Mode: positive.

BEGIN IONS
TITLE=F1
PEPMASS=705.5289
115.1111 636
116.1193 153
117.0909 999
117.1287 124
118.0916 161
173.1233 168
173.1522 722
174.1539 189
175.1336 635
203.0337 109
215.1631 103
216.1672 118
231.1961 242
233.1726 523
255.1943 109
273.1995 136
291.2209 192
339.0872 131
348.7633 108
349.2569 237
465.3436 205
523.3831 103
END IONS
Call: By mass alone: 117.1287 C7H17O+, 116.1193 C5H14N3+. Eluted at 9.7 min.

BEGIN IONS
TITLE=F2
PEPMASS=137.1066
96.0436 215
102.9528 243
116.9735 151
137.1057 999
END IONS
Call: Tentative composition C8H13N2+. A better scan would help confirm this. Eluted at 9.9 min.

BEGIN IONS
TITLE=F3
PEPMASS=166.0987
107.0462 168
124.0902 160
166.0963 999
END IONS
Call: C8H12N3O+; most likely C8H11N3O as [M+H]+. No structure assigned. A better scan would help confirm this. (p = 0.84). Eluted at 9.8 min.

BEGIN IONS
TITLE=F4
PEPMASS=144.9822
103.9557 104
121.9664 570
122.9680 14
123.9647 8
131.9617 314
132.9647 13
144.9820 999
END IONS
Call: Reads as chromium adduct ion (CrC2H7NO3+). A better scan would help confirm this. (p = 0.80). Eluted at 10.0 min.

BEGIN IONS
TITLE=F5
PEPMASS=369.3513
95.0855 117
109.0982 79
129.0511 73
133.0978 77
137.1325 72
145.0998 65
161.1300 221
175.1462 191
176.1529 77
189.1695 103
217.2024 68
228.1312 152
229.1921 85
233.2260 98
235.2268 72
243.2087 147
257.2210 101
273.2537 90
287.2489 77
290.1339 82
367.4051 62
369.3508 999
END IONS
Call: Tentative composition C27H45+. Eluted at 9.6 min.

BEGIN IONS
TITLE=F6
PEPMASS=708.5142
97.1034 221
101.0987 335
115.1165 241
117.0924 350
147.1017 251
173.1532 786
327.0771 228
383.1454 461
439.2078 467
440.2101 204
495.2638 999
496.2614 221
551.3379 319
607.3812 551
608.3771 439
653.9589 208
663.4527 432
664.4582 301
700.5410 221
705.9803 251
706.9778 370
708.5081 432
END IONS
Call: Neutral losses: C2H7N to 663.4527. Formula candidates: C37H75NO9P+, score 0.13. Eluted at 9.5 min.

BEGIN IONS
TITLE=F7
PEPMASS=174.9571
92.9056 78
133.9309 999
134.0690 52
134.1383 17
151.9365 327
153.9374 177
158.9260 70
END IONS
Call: Reads as inorganic or metal-containing ion. (p = 0.80). Eluted at 9.7 min.

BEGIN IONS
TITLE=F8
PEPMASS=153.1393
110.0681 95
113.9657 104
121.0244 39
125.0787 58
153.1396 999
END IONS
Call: Composition C9H17N2+; not identified further. A better scan would help confirm this. Eluted at 9.9 min.

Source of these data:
Sample origin: Homo sapiens
MS platform: maXis
Preparation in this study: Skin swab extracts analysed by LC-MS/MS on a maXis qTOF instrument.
Material: skin swab extract
Study: skin swabs
Tags: skin swabs, lesions
